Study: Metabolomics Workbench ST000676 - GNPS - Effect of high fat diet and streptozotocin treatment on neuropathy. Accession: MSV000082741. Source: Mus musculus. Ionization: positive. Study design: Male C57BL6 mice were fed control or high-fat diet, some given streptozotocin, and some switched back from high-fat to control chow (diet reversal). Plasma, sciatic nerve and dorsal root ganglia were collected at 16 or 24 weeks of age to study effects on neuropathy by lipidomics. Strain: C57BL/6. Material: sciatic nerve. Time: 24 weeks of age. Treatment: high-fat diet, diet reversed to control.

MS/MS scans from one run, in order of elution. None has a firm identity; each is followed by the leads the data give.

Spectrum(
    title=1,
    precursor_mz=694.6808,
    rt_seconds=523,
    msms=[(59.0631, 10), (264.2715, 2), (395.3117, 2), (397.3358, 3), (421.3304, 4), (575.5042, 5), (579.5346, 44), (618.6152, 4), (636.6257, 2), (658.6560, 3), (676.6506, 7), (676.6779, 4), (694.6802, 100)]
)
Reads as inorganic or metal-containing ion. A better scan would help confirm this. (p = 0.78)

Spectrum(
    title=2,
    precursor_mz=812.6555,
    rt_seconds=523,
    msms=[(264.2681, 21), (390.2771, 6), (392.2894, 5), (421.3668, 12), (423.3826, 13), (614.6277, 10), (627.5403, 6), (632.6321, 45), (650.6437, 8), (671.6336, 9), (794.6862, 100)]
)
The ion is C47H91NO7P+.

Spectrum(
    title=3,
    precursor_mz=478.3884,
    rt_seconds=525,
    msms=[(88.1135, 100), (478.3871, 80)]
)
Ion formula probably C29H52NO4+.

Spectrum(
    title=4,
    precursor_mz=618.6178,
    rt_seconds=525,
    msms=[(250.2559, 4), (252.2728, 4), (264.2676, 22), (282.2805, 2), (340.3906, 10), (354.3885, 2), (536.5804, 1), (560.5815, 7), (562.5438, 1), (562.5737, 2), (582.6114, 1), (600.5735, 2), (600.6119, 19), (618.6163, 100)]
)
The ion is C41H80NO2+. A better scan would help confirm this.

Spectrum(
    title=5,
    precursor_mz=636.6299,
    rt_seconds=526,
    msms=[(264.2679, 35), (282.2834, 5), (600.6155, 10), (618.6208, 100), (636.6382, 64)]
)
Tentative formulas, best first: C41H82NO3+ 0.94. If right, neutral C41H81NO3, [M+H]+. If C41H82NO3+: main product ions: 618.6208 C41H80NO2+, 264.2679 C18H34N+. Losses from the precursor: H2O to 618.6208.

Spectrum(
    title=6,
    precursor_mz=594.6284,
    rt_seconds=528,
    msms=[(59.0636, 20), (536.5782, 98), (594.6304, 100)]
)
Reads as inorganic or metal-containing ion. (p = 0.80)

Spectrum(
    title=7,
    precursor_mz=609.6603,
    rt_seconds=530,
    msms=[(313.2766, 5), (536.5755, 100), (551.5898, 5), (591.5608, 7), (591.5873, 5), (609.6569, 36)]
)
Reads as inorganic or metal-containing ion. A better scan would help confirm this. (p = 0.51)

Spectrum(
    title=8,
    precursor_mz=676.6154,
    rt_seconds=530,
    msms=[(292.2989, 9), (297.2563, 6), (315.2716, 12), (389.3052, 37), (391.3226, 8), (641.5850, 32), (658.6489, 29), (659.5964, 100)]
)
Ion formula probably C43H80NO4+. The selected precursor is its M+2 isotope peak.
